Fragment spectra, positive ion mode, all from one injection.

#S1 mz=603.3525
424.2505 9
327.1086 8 C15H19O8+
247.0916 5
217.0814 12
205.1219 37 C13H17O2+
195.1750 8 C13H23O+
192.1081 11
191.1047 34
177.0934 7
175.0788 12
153.1284 11
152.0827 12 C9H12O2+•
151.0748 100 C9H11O2+
149.1335 8
141.0195 10
135.1149 8
127.1109 6 C8H15O+
93.0729 6
Annotation?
Best ion formula, uncertain: C34H51O9+. This scan alone may not settle the call. Confidence 0.87. Retention 6.0 min.

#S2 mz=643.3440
643.3495 13
469.3258 5
468.3161 36
467.3144 100
467.1729 3
465.2979 3
462.3470 4
389.3098 2
217.0833 3
205.1186 2
199.0220 3
198.0405 2
191.1041 5 C10H16NaO2+
179.1184 2
175.0792 3
152.0796 4
151.0725 18 C7H12NaO2+
116.0716 2
What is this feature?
Likely formula C34H52O10 ([M+Na]+, ion C34H52NaO10+). Confidence 0.82. Retention 6.0 min.

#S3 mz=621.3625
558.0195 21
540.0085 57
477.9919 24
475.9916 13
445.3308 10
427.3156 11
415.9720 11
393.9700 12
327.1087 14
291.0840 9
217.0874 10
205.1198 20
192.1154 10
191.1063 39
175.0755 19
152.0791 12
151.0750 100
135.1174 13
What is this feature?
Likely formula C34H52O10 ([M+H]+, ion C34H53O10+). Retention 6.0 min.

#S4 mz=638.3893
459.3441 7 C29H47O4+
427.3324 10
409.3071 12
341.2550 6
323.2940 7 C21H39O2+
309.0998 6
259.1965 6
219.1340 6
217.0812 10
205.1232 23
204.1792 9
191.1055 35 C12H15O2+
183.0493 7 C5H11O7+
175.0727 22
165.0888 24
152.0824 7
151.0756 100 C9H11O2+
141.0251 8
Identity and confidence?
Best ion formula, uncertain: C34H56NO10+. Confidence 0.56. Retention 6.0 min.

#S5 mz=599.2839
599.2775 6 C31H44NaO10+ precursor
424.2537 31
423.2517 100
338.2780 14
337.2734 45 C21H37O3+
310.2700 8
299.1371 5
297.1241 7
273.1837 6 C18H25O2+
261.0347 5
199.0168 9
191.1052 9
165.0905 6 C10H13O2+
155.0107 7
149.1323 6 C11H17+
123.1140 7
121.1032 8
98.9856 5
What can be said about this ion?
Best ion formula, uncertain: C31H44NaO10+. This scan alone may not settle the call. Confidence 0.79. Retention 6.0 min.

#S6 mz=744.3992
566.3434 3
459.1871 4
447.2780 5 C23H43O6S+
417.2865 7
416.2869 13
404.2862 7
363.2684 4 C26H35O+
346.2019 11 C20H28NO4+
334.2086 7
310.2786 5
291.2717 5
275.1887 3
175.1125 5 C12H15O+
166.1010 9
165.0910 100 C10H13O2+
131.0710 6 C6H11O3+
129.0974 3
126.0202 6
Identity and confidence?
Likely formula C37H61NO12S ([M+H]+, ion C37H62NO12S+). This scan alone may not settle the call. Confidence 0.83. Retention 6.1 min.
Structure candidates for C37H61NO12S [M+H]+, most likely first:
- Cc1c(C)c2c(c(C)c1OC1OC(C(=O)O)C(O)C(O)C1O)CCC(C)(CCCC(C)CCCC(C)CCCC(C)C(=O)NCCS(=O)(=O)O)O2 (in silico), p=17%
- not listed, p=83%

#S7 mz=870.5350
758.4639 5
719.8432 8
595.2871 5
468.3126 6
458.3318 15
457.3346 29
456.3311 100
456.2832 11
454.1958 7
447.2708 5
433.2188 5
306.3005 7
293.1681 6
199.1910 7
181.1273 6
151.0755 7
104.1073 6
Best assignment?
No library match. Formula: undetermined. Small ions: 151.0755 C9H11O2+, 104.1073 C5H14NO+. Retention 6.1 min.

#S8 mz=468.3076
468.3009 2
286.2439 2
285.2413 4 C17H33O3+
246.1690 2
215.1767 2
192.0512 2
185.0765 4
184.0730 100 C5H15NO4P+
145.1022 2
126.0028 2
124.9995 11 C2H6O4P+
104.1084 17
98.9852 5
95.0854 2
93.0447 2
91.0598 2
86.0979 7
85.1011 2
What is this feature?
Best ion formula, uncertain: C22H47NO7P+. Likely class: Glycerophospholipids. This scan alone may not settle the call. Confidence 0.90. Retention 6.1 min.

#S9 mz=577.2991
401.2645 13
400.2625 13
291.0808 11
287.2021 11
263.2011 8 C17H27O2+
247.0962 18 C14H15O4+
217.0837 39
205.1229 26 C13H17O2+
203.1062 8 C13H15O2+
192.1075 15
191.1063 100 C12H15O2+
177.0916 9 C11H13O2+
175.0745 39 C11H11O2+
152.0777 10
151.0758 86 C9H11O2+
149.1335 17
135.1123 9
121.1022 8
Identity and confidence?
Best ion formula, uncertain: C31H45O10+. Confidence 0.63. Retention 6.1 min.

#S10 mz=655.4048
482.3322 16
481.3144 44 C27H45O7+
480.3168 6
479.3157 7
427.3566 10 C29H47O2+
388.1443 10
373.2150 6
348.0904 6
279.2241 7
275.2027 8
217.0238 6
215.0421 8
200.0789 6
166.0980 10
165.0903 100 C10H13O2+
151.0755 10 C9H11O2+
138.0619 6
110.0775 5
Identity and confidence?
Best ion formula, uncertain: C35H59O11+. This scan alone may not settle the call. Confidence 0.76. Retention 6.1 min.

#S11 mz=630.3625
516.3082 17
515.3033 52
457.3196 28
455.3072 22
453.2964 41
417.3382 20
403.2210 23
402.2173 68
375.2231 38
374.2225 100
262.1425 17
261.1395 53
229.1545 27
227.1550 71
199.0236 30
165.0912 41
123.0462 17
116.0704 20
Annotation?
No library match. Formula: undetermined. Small ions: 116.0704 C5H10NO2+. Retention 6.2 min.

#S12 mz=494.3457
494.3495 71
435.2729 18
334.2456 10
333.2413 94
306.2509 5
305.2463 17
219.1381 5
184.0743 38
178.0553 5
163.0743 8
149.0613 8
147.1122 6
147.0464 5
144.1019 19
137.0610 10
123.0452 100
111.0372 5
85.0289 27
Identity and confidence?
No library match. Formula: undetermined. Mass differences fit C3H9N to 435.2729. Small ions: 147.1122 C6H15N2O2+, 144.1019 C7H14NO2+, 85.0289 C4H5O2+. Retention 6.2 min.

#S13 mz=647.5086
298.2437 4
297.2405 24
280.2333 15
279.2309 100 C18H31O2+
261.2189 17
243.2098 5 C18H27+
209.1520 4
199.0211 13
179.1364 7
163.1456 4
161.1354 4
151.1451 4
149.1308 5
147.1189 4
131.0822 4
121.1009 6 C9H13+
109.1023 6
95.0858 5 C7H11+
Which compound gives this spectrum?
Best ion formula, uncertain: C36H71O9+. This scan alone may not settle the call. Confidence 0.78. Retention 6.2 min.
Structure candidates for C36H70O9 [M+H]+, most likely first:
- O=C(O)CCCCCCCC(O)C(O)CCCCCCCCOC(=O)CCCCCCCC(O)C(O)CCCCCCCCO, p=11%
- not listed, p=89%

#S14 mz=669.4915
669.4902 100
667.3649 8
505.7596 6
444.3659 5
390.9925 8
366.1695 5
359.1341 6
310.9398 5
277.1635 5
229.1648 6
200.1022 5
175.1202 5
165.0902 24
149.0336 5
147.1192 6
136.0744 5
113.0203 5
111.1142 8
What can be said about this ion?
Best ion formula, uncertain: C36H70NaO9+. Another ion of the same compound would help confirm this. Retention 6.2 min.

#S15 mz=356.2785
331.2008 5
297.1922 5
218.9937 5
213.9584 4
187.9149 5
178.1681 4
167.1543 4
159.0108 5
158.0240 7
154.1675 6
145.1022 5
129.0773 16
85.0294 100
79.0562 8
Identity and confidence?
Ion formula C20H38NO4+; adduct and structure open. This scan alone may not settle the call. Retention 6.2 min.

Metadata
Organism or sample type: Mus musculus
Acquired on: maXis
Preparation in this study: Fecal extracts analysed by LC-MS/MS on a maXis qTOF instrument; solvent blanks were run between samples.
Method: maXis qTOF, LC-MS/MS
Treatment: antibiotics (ampicillin, vancomycin, neomycin, metronidazole) and bile acid gavage
Material: feces
Data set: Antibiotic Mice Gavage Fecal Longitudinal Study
